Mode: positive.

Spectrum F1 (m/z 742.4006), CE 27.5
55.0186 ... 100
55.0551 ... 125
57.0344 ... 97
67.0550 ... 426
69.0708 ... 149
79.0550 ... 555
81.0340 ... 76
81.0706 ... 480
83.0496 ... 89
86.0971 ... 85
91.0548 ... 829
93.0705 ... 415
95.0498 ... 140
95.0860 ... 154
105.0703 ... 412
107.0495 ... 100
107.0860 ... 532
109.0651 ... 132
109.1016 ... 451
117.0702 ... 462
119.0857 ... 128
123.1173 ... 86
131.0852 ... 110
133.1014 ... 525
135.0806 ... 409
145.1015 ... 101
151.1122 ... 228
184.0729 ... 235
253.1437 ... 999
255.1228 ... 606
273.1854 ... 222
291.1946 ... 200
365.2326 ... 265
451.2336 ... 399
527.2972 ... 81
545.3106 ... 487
Likely formula C37H56O14 ([M+NH4]+, ion C37H60NO14+).
Peak assignments: m/z 55.0186 C3H3O+; m/z 55.0551 C4H7+; m/z 57.0344 C3H5O+; m/z 67.0550 C5H7+; m/z 69.0708 C5H9+; m/z 79.0550 C6H7+; m/z 81.0340 C5H5O+; m/z 81.0706 C6H9+; m/z 83.0496 C5H7O+; m/z 91.0548 C7H7+; m/z 93.0705 C7H9+; m/z 95.0498 C6H7O+; m/z 95.0860 C7H11+; m/z 105.0703 C8H9+; m/z 107.0495 C7H7O+; m/z 107.0860 C8H11+; m/z 109.0651 C7H9O+; m/z 109.1016 C8H13+; m/z 117.0702 C9H9+; m/z 119.0857 C9H11+; m/z 123.1173 C9H15+; m/z 131.0852 C10H11+; m/z 133.1014 C10H13+; m/z 135.0806 C9H11O+; m/z 145.1015 C11H13+; m/z 151.1122 C10H15O+; m/z 184.0729 C9H12O4+•; m/z 253.1437 C14H21O4+; m/z 255.1228 C13H19O5+; m/z 273.1854 C18H25O2+; m/z 365.2326 C21H33O5+; m/z 451.2336 C24H35O8+; m/z 545.3106 C31H45O8+

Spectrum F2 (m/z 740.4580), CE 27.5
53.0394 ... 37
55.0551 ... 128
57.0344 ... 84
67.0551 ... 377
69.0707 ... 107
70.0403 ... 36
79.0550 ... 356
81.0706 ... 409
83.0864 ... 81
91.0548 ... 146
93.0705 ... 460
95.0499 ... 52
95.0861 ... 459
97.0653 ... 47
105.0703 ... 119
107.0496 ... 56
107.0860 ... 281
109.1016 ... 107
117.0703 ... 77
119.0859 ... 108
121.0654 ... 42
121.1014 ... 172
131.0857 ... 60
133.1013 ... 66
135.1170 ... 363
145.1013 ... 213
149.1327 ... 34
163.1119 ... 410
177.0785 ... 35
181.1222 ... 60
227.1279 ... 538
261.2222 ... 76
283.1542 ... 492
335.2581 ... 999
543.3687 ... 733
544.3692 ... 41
Best ion formula, uncertain: C39H66NO12+.
Peak assignments: m/z 55.0551 C4H7+; m/z 57.0344 C3H5O+; m/z 67.0551 C5H7+; m/z 69.0707 C5H9+; m/z 79.0550 C6H7+; m/z 81.0706 C6H9+; m/z 83.0864 C6H11+; m/z 91.0548 C7H7+; m/z 93.0705 C7H9+; m/z 95.0499 C6H7O+; m/z 95.0861 C7H11+; m/z 97.0653 C6H9O+; m/z 105.0703 C8H9+; m/z 107.0496 C7H7O+; m/z 107.0860 C8H11+; m/z 109.1016 C8H13+; m/z 117.0703 C9H9+; m/z 119.0859 C9H11+; m/z 121.0654 C8H9O+; m/z 121.1014 C9H13+; m/z 131.0857 C10H11+; m/z 133.1013 C10H13+; m/z 135.1170 C10H15+; m/z 145.1013 C11H13+; m/z 163.1119 C11H15O+; m/z 181.1222 C11H17O2+; m/z 227.1279 C12H19O4+; m/z 261.2222 C18H29O+; m/z 283.1542 C15H23O5+; m/z 335.2581 C21H35O3+; m/z 543.3687 C33H51O6+

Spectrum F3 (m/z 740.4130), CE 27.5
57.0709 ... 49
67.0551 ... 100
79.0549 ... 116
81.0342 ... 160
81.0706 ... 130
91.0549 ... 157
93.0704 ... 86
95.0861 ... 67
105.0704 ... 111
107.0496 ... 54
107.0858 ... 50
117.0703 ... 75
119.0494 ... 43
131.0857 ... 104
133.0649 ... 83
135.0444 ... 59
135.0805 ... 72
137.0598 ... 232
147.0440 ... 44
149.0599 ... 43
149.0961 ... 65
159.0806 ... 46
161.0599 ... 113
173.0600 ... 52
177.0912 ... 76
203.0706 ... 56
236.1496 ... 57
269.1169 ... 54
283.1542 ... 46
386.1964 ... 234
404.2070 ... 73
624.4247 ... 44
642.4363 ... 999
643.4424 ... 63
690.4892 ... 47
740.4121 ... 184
Mass differences fit H3PO4 to 642.4363. By mass alone: 149.0961 C10H13O+, 135.0805 C9H11O+, 131.0857 C10H11+, 117.0703 C9H9+, 107.0496 C7H7O+, 105.0704 C8H9+, 95.0861 C7H11+, 93.0704 C7H9+, 91.0549 C7H7+, 81.0342 C5H5O+. Candidate ion formulas, none certain: C38H63NO11P+ (91% of fragment height).

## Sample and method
Species named by the depositors: Adiantum capillus-veneris
Acquired on: Q Exactive
Title: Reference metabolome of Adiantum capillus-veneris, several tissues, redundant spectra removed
